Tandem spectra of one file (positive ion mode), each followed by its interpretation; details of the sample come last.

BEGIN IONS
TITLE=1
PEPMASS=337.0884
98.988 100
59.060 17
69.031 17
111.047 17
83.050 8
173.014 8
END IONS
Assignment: Low-mass fragments fit 83.050 C5H7O+, 59.060 C2H7N2+. No formula scored well. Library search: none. Elutes at 6.8 min.

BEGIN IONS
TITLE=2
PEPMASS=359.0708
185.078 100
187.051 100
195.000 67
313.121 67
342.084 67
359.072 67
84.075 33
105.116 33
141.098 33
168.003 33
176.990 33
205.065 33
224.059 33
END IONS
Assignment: The ion is C9H21NaO11P+. Another ion of the same compound would help confirm this. Elutes at 6.8 min.

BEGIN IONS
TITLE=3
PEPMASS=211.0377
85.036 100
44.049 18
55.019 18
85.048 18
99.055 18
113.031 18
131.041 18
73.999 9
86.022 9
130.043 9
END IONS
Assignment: Low-mass fragments fit 99.055 C4H7N2O+, 44.049 C2H6N+. No formula scored well. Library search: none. The spectrum may be mixed. Elutes at 6.8 min.

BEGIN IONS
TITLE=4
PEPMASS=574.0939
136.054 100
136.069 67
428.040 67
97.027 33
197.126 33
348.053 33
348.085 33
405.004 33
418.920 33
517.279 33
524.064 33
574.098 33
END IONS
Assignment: The ion is C16H26N5O14P2+. A better scan would help confirm this. Elutes at 6.8 min.

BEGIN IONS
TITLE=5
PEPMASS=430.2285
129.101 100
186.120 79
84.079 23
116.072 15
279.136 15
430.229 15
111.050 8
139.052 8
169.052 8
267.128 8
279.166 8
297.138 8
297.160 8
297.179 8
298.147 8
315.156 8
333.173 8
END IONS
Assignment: C18H32N5O7+; most likely C18H31N5O7 as [M+H]+. No structure assigned. Confidence 0.88. Elutes at 6.8 min.
Peak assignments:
- 116.072 C5H10NO2+
- 267.128 C8H19N4O6+
- 279.166 C10H23N4O5+
- 297.138 C9H21N4O7+
- 297.179 C15H25N2O4+
- 315.156 C14H23N2O6+
- 333.173 C13H25N4O6+
- 430.229 precursor
Ranked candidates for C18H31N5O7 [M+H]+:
- NCCCCC(NC(=O)CNC(=O)C(N)CCC(=O)O)C(=O)N1CCCC1C(=O)O (in silico) 7%
- NCCCCC(N)C(=O)NCC(=O)NC(CCC(=O)O)C(=O)N1CCCC1C(=O)O (in silico) 3%
- other 90%

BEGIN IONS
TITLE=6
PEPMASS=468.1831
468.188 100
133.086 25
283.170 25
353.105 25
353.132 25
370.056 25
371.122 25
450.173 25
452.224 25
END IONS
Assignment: C18H31KN5O7+; most likely C18H31N5O7 as [M+K]+. No structure assigned. Another ion of the same compound would help confirm this. Confidence 0.75. Elutes at 6.8 min.
Peak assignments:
- 133.086 C6H13O3+
- 353.132 C16H21N2O7+
- 371.122 C14H24KN2O7+
- 450.173 C18H29KN5O6+
- 468.188 precursor

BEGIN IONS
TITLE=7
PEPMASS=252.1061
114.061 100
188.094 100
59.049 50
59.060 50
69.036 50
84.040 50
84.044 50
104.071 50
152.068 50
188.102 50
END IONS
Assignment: Best ion formula, uncertain: C9H18NO7+. A better scan would help confirm this. Much of the strong signal is not assigned to this ion. Elutes at 6.9 min.

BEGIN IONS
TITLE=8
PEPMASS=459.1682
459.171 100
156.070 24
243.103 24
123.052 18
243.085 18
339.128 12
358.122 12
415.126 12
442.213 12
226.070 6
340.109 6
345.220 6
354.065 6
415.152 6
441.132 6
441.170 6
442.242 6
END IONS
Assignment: The ion is C16H28N4NaO10+. Class: Carboxylic acids and derivatives. Another ion of the same compound would help confirm this. Confidence 0.98. Elutes at 6.9 min.
Peak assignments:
- 226.070 C10H12NO5+
- 340.109 C12H19N3NaO7+
- 459.171 precursor

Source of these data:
Organism: Homo sapiens
Acquired on: ABI Sciex 6600 TripleTOF
Material: Cultured cells
Strain: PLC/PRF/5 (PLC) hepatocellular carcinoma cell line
Genotype: wild type
Sample: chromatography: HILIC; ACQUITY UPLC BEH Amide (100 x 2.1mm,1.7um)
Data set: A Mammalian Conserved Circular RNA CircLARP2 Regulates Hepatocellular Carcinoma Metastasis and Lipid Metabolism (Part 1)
